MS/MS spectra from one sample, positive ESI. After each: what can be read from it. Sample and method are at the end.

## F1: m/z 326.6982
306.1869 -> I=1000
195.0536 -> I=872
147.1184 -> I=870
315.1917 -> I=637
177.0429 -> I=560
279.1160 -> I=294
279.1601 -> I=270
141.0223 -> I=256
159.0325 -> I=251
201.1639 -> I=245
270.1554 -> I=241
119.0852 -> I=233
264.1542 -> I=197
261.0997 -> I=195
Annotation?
Fragments with one fitting formula: 119.0852 C9H11+. RT = 521 s

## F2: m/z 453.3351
453.3369 -> I=1000 precursor
381.2772 -> I=775 C26H37O2+
435.3299 -> I=614
363.2654 -> I=456 C26H35O+
147.1158 -> I=392 C11H15+
201.1638 -> I=335 C15H21+
382.2844 -> I=294
123.1161 -> I=215 C9H15+
215.1418 -> I=199 C15H19O+
175.1116 -> I=190 C12H15O+
202.1697 -> I=190
417.3187 -> I=180
137.1303 -> I=177
319.2468 -> I=174
Identity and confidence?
Ion formula probably C30H45O3+. RT = 522 s

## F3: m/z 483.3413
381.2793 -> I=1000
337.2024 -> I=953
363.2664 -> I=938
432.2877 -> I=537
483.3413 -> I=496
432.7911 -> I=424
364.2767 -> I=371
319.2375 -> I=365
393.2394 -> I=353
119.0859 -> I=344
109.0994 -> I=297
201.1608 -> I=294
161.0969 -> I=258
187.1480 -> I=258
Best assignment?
Fragments with one fitting formula: 119.0859 C9H11+. RT = 526 s

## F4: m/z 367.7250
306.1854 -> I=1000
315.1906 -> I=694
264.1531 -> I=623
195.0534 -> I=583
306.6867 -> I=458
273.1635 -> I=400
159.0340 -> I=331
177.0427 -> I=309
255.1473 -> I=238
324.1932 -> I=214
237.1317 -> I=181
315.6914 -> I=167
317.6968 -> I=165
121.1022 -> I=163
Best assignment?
Not annotated. RT = 527 s

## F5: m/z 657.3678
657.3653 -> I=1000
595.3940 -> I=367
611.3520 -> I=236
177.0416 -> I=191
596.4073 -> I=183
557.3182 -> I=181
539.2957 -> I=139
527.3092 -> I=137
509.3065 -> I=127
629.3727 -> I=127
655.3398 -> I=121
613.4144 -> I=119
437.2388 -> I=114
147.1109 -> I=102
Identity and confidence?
Losses from the precursor: CO to 629.3727. Fragments with one fitting formula: 147.1109 C6H15N2O2+. RT = 527 s

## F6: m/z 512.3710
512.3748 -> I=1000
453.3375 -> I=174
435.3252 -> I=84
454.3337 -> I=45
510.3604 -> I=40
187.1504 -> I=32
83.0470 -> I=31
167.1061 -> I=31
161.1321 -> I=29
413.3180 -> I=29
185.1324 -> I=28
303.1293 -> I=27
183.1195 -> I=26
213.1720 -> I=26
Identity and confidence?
Fragments with one fitting formula: 161.1321 C12H17+. RT = 528 s

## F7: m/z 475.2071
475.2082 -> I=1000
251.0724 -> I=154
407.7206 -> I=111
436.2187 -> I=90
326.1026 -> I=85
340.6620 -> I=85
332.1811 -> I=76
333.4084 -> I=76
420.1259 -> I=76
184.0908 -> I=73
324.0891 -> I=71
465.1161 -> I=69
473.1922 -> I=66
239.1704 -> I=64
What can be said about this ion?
Ion formula probably C27H32NaO6+. This ion alone may not settle the call. RT = 535 s

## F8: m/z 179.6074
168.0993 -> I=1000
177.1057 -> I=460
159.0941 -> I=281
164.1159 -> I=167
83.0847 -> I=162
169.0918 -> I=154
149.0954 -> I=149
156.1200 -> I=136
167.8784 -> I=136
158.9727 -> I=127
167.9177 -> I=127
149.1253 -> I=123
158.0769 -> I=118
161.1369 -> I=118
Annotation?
Unknown. RT = 539 s

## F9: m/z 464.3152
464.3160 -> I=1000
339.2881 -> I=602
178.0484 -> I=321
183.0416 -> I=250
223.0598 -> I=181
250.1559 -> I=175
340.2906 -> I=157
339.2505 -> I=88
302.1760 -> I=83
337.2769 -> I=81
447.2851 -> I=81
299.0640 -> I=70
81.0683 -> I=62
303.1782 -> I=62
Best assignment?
Losses from the precursor: NH3 to 447.2851. RT = 546 s

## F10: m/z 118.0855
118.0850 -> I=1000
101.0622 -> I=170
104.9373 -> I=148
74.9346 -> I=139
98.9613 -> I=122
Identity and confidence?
Ion formula probably C5H12NO2+. This scan alone may not settle the call. RT = 548 s

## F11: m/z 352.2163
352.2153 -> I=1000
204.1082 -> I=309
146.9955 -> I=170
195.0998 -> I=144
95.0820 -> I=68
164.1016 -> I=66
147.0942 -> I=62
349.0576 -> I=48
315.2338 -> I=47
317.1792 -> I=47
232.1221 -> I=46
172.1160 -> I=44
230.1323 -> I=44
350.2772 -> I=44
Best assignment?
Losses from the precursor: H2O + NH3 to 317.1792. RT = 550 s

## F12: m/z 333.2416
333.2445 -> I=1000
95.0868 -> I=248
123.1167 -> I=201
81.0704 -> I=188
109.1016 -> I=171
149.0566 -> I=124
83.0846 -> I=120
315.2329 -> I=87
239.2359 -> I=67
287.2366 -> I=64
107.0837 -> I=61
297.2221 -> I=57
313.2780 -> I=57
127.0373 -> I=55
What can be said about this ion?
Losses from the precursor: CH2O2 to 287.2366. Fragments with one fitting formula: 123.1167 C9H15+, 109.1016 C8H13+, 83.0846 C6H11+, 81.0704 C6H9+. RT = 551 s

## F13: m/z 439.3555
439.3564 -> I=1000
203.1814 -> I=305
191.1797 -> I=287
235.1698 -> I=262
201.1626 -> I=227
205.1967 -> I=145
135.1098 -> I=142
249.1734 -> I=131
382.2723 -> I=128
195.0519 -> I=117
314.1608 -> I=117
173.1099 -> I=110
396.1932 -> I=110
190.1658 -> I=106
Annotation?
Ion formula probably C30H47O2+. RT = 553 s

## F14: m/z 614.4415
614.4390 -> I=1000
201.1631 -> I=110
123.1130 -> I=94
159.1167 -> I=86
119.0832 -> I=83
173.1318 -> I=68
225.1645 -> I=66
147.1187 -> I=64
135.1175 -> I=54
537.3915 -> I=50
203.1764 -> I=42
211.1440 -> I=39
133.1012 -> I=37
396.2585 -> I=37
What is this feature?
Ion formula probably C37H60NO6+. RT = 563 s

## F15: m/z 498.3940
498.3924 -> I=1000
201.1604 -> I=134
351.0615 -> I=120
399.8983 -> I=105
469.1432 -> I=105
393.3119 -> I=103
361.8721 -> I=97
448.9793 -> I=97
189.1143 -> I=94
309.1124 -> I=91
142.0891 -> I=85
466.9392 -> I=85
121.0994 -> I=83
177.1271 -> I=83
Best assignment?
Ion formula probably C32H52NO3+. This scan alone may not settle the call. RT = 569 s

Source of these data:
Sample origin: Citrus sinensis
Mass spectrometer: maXis 4G
Study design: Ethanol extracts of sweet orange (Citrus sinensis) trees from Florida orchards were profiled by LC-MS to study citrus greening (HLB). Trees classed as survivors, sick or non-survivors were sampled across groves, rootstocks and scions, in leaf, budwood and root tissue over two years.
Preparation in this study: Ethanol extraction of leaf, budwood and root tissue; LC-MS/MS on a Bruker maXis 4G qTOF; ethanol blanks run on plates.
Disease rating: 4.5
Genotype: rootstock 897 (Cleo x Flying Dragon Trifoliate)
Strain: Ruby Red scion
Health: Sick
Extract: ethanol
Setting: orchard grove
Material: Roots
Project: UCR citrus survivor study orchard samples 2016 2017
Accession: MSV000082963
